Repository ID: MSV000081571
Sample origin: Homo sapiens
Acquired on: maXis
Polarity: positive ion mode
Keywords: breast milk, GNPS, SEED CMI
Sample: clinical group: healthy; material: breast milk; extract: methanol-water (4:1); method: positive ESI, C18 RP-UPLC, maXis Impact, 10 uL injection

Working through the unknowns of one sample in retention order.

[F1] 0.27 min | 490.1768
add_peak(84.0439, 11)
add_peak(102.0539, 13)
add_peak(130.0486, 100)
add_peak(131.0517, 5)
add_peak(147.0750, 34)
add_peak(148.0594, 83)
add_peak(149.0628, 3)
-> Probably not a sample metabolite as such: magnesium adduct ion, MgC17H30N4O11+.

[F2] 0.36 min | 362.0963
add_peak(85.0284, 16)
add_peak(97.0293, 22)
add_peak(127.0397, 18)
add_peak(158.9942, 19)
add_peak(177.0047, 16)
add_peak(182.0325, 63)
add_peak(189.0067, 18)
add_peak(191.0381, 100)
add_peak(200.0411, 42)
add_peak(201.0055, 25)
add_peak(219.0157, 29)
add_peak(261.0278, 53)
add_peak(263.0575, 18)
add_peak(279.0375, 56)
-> Neutral losses: C6H12O6 to 182.0325. Low-mass fragments fit 85.0284 C4H5O2+. No confident formula. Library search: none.

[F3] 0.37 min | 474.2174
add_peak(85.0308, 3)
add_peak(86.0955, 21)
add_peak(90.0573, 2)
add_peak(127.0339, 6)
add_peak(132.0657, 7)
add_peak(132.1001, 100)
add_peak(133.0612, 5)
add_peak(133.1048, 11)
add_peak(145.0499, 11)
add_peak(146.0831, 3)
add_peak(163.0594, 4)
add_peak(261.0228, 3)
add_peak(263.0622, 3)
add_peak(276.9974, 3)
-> Low-mass fragments fit 132.0657 C5H10NO3+, 86.0955 C5H12N+. Often a marker: 86.0955 (leucine or isoleucine immonium); isomers are possible. No confident formula. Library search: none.

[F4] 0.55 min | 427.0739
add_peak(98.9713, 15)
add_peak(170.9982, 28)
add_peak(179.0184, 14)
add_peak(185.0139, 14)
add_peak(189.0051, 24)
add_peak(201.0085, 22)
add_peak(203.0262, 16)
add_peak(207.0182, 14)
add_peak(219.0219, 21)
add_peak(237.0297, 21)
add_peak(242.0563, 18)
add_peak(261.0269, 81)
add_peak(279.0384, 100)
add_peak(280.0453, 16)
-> Tentative formulas, best first: C16H19N4O6S2+ 0.23. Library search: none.

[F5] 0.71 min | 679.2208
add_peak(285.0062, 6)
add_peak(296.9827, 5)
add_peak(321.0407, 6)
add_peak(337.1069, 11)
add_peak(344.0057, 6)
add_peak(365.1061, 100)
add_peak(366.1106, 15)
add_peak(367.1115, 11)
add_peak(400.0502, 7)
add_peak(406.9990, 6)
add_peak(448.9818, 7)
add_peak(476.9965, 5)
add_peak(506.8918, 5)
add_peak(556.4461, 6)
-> Tentative composition C30H40NaO16+.
Chance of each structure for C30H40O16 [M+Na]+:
CC1(OC(=O)C=Cc2ccccc2)CC(O)C2(O)C=COC(OC3OC(CO)C(O)C(OC4OC(CO)C(O)C(O)C4O)C3O)C12, p=0.15
CC1(OC(=O)C=Cc2ccccc2)CC(O)C2(O)C=COC(OC3OC(CO)C(OC4OC(CO)C(O)C(O)C4O)C(O)C3O)C12, p=0.05
CC1(OC(=O)C=Cc2ccccc2)CC(O)C2(O)C=COC(OC3OC(COC4OC(CO)C(O)C(O)C4O)C(O)C(O)C3O)C12, p=0.03
something else, p=0.77
Peak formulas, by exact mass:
365.1061 C14H21O11+
337.1069 C20H17O5+
321.0407 C9H14NaO11+
296.9827 C9H6NaO10+

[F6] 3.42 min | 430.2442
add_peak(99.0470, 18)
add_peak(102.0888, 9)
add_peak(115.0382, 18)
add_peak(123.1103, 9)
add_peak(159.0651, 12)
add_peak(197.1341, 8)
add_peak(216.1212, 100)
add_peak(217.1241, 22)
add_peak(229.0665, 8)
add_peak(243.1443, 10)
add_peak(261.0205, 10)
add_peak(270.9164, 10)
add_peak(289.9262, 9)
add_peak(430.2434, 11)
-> Tentative composition C21H36NO8+. This scan alone may not settle the call.
Peak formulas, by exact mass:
430.2434 C21H36NO8+ precursor
216.1212 C10H18NO4+
159.0651 C7H11O4+
115.0382 C5H7O3+

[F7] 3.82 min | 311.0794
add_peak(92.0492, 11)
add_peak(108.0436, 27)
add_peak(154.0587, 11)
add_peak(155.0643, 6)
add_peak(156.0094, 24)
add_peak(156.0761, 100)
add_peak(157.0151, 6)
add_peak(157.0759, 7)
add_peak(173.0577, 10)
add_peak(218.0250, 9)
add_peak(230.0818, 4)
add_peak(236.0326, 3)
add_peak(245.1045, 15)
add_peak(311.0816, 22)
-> Likely Sulfadimethoxine, COc1cc(NS(=O)(=O)c2ccc(N)cc2)nc(OC)n1 (C12H14N4O4S, [M+H]+). Class: Benzene and substituted derivatives.
Chance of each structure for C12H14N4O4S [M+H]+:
Sulfadimethoxine, COc1cc(NS(=O)(=O)c2ccc(N)cc2)nc(OC)n1, p=0.77
sulphamoprine, COc1cc(OC)nc(NS(=O)(=O)c2ccc(N)cc2)n1, p=0.09
Sulfadoxine, COc1ncnc(NS(=O)(=O)c2ccc(N)cc2)c1OC, p=0.05
something else, p=0.09
Peak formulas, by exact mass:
311.0816 C12H15N4O4S+ precursor
173.0577 C9H7N3O+•
157.0759 C10H9N2+
156.0761 C6H10N3O2+ (piece *Nc1cc(OC)nc(OC)n1)
156.0094 C4H4N4OS+•
108.0436 C6H6NO+
92.0492 C6H6N+ (piece *c1ccc(N)cc1)

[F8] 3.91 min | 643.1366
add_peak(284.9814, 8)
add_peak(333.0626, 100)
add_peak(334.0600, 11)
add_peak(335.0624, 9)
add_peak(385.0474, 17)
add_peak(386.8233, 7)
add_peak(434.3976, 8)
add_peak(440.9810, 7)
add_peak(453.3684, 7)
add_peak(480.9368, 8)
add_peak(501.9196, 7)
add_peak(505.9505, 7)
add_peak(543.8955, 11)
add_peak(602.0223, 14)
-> Tentative composition C24H28N8NaO8S2+. This scan alone may not settle the call.

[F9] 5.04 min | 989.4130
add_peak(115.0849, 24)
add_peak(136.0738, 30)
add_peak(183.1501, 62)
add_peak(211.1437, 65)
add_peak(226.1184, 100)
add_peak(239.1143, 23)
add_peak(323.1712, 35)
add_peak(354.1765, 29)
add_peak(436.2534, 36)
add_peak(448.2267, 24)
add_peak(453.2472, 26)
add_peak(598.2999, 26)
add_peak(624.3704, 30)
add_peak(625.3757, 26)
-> No confident formula. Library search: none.

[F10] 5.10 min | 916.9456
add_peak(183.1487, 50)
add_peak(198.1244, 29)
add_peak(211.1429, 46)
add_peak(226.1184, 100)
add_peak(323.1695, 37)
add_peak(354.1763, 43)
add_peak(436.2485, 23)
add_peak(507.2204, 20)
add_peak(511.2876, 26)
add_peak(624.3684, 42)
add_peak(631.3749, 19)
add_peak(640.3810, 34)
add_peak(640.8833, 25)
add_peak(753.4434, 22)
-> No confident formula. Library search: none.

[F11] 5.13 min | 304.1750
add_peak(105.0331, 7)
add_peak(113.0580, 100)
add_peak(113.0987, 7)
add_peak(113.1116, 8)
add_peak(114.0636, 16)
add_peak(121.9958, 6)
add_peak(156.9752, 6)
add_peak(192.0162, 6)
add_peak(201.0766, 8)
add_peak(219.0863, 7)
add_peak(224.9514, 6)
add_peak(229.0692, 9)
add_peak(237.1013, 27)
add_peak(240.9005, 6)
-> Ion formula C14H26NO6+; adduct and structure open. This scan alone may not settle the call. Much of the strong signal is not assigned to this ion.

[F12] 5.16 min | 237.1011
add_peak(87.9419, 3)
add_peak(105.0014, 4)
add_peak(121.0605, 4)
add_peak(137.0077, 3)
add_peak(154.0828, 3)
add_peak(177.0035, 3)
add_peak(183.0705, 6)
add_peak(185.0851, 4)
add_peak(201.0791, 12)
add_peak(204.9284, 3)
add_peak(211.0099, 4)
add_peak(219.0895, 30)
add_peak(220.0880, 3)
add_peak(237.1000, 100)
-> Tentative composition C15H13N2O+. This scan alone may not settle the call.

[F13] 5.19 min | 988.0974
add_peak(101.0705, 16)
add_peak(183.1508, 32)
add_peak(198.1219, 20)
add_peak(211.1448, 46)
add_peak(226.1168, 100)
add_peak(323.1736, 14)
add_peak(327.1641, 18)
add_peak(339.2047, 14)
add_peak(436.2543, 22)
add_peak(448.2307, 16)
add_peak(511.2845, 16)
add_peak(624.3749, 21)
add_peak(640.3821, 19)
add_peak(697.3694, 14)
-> Low-mass fragments fit 101.0705 C4H9N2O+. No confident formula. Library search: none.

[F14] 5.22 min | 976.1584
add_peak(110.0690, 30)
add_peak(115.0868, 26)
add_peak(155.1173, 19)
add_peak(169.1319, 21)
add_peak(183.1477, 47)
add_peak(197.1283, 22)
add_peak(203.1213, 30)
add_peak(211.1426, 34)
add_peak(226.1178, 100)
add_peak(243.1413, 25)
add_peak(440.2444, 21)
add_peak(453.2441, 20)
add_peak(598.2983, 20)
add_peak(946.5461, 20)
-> Low-mass fragments fit 155.1173 C8H15N2O+, 115.0868 C5H11N2O+. No confident formula. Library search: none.

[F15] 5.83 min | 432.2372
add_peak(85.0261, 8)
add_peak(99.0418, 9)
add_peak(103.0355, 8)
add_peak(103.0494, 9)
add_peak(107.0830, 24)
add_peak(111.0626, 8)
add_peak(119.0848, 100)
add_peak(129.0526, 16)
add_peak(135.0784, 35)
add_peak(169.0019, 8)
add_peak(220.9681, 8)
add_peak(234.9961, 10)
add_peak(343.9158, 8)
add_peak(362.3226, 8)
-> Tentative composition C24H34NO6+.
Peak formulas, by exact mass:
119.0848 C9H11+

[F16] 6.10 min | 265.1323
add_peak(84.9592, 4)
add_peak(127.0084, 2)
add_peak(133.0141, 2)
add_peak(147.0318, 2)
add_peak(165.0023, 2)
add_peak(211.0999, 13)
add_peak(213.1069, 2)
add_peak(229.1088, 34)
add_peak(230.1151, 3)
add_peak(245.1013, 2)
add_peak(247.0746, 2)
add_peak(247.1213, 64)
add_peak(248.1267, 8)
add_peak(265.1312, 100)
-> Tentative composition C17H17N2O+. This scan alone may not settle the call.
Peak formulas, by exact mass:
265.1312 C17H17N2O+ precursor
247.1213 C17H15N2+ (loss of H2O)

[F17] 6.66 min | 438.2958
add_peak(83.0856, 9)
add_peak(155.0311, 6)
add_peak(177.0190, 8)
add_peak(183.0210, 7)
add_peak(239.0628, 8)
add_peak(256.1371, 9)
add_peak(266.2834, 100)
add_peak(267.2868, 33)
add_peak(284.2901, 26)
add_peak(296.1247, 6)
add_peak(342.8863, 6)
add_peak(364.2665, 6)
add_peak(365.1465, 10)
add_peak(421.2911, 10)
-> A weak lead: LPE O-16:1, C21H44NO6P, [M+H]+.
Peak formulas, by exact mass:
296.1247 C11H23NO6P+
266.2834 C18H36N+
83.0856 C6H11+

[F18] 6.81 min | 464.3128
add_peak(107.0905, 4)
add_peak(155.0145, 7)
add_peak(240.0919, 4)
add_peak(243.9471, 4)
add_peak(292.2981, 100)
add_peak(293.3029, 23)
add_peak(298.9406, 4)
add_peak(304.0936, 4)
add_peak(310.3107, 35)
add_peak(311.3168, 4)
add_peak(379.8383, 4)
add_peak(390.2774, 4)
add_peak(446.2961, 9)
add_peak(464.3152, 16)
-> Likely the lipid LPE O-18:2 (C23H46NO6P, [M+H]+). This scan alone may not settle the call.
Peak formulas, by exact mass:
464.3152 C23H47NO6P+ precursor
292.2981 C20H38N+

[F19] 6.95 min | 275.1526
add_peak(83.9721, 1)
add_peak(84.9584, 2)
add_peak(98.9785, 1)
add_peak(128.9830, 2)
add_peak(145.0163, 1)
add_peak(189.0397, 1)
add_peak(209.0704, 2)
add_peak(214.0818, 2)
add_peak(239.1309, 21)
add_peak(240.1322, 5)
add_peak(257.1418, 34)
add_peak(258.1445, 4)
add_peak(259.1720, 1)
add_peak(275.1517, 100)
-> Neutral losses: H2O to 257.1418, 2 H2O to 239.1309. No confident formula. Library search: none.

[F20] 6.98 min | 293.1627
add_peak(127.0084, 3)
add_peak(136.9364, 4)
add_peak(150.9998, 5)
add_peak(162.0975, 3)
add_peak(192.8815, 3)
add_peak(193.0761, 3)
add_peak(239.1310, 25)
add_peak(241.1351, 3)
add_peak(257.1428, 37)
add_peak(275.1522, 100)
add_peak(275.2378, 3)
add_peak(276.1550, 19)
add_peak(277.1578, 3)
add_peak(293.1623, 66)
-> Neutral losses: 3 H2O to 239.1310. Tentative formulas, best first: C11H25N4O3S+ 0.15. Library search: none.

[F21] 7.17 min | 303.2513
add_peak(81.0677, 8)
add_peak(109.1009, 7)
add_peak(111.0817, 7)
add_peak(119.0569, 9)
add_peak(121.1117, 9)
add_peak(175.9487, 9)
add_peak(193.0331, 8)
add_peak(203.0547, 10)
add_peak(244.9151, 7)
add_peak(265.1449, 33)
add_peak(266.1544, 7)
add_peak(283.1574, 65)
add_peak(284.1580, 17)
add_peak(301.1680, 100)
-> Tentative composition C17H35O4+. This scan alone may not settle the call. Much of the strong signal is not assigned to this ion.

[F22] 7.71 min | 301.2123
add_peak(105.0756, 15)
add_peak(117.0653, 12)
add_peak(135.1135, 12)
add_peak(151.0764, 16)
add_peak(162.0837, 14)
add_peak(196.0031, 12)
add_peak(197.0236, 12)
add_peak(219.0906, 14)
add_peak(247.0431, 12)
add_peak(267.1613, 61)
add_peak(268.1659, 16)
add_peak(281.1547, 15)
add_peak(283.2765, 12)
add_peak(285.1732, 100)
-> Tentative composition C18H30NaO2+. This scan alone may not settle the call. Much of the strong signal is not assigned to this ion.

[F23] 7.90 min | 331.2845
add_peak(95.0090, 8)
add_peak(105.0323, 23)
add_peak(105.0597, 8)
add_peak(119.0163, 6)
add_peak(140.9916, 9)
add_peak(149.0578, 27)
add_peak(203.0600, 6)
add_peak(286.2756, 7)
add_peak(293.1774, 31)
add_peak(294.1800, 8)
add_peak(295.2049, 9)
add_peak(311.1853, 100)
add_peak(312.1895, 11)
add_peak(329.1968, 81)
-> Ion formula C19H39O4+; adduct and structure open. This scan alone may not settle the call. Much of the strong signal is not assigned to this ion.

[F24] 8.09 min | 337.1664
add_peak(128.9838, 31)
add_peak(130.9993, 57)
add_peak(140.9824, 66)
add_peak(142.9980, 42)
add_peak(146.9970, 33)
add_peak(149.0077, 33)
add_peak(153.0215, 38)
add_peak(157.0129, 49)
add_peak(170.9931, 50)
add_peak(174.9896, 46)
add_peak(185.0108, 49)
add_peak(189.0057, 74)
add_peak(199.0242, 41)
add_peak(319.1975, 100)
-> Likely metal adduct ion. This scan alone may not settle the call.

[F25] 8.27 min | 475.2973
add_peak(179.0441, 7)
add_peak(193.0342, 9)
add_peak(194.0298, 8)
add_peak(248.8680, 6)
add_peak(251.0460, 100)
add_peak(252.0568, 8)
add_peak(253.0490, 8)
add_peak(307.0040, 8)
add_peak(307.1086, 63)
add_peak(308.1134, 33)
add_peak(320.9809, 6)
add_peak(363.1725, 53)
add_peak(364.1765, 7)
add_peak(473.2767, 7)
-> Tentatively bis(2,4-ditert-butylphenyl) hydrogen phosphate, CC(C)(C)c1ccc(OP(=O)(O)Oc2ccc(C(C)(C)C)cc2C(C)(C)C)c(C(C)(C)C)c1 (C28H43O4P, [M+H]+). Class: Organic phosphoric acids and derivatives. This scan alone may not settle the call.
Chance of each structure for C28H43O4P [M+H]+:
bis(2,4-ditert-butylphenyl) hydrogen phosphate, CC(C)(C)c1ccc(OP(=O)(O)Oc2ccc(C(C)(C)C)cc2C(C)(C)C)c(C(C)(C)C)c1, p=0.54
something else, p=0.46
Peak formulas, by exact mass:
307.1086 C16H20O4P+
251.0460 C12H12O4P+

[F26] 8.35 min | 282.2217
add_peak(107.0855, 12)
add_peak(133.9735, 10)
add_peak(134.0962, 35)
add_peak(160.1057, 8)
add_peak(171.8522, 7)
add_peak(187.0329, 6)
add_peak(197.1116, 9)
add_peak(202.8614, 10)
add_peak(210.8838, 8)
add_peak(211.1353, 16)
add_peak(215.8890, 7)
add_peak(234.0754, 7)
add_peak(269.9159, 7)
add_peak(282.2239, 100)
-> Low-mass fragments fit 134.0962 C9H12N+, 107.0855 C8H11+. Tentative formulas, best first: C20H28N+ 0.19. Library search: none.

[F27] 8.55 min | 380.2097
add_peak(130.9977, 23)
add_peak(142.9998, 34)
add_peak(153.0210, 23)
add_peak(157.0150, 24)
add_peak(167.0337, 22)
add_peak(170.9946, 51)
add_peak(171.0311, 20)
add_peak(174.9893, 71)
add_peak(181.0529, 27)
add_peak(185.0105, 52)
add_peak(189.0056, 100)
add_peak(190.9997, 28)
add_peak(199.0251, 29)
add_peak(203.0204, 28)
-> Likely metal adduct ion.

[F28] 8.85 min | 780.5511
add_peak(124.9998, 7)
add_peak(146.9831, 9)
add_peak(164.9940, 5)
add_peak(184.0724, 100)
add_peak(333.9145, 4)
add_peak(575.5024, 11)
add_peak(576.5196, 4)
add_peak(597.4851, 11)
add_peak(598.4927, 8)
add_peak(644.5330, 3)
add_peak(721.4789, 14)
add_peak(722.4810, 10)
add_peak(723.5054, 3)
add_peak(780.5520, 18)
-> Tentative composition C42H80NNaO8P+. Class: Glycerophospholipids.
Peak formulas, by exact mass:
780.5520 C42H80NNaO8P+ precursor
575.5024 C37H67O4+
146.9831 C4H4O4P+

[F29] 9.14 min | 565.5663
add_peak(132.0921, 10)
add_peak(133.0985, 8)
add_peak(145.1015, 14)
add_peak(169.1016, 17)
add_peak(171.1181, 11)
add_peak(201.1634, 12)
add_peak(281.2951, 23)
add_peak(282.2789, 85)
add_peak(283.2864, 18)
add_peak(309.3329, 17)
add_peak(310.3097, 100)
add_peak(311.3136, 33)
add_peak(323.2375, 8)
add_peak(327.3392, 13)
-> Tentative composition C36H73N2O2+.
Chance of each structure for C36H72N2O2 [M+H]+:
N-[2-(hexadecanoylamino)ethyl]octadecanamide, CCCCCCCCCCCCCCCCCC(=O)NCCNC(=O)CCCCCCCCCCCCCCC, p=0.23
N-[4-(hexadecanoylamino)butyl]hexadecanamide, CCCCCCCCCCCCCCCC(=O)NCCCCNC(=O)CCCCCCCCCCCCCCC, p=0.13
something else, p=0.64
Peak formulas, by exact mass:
310.3097 C20H40NO+
282.2789 C18H36NO+
281.2951 C18H37N2+
201.1634 C15H21+
145.1015 C11H13+
132.0921 C10H12+•
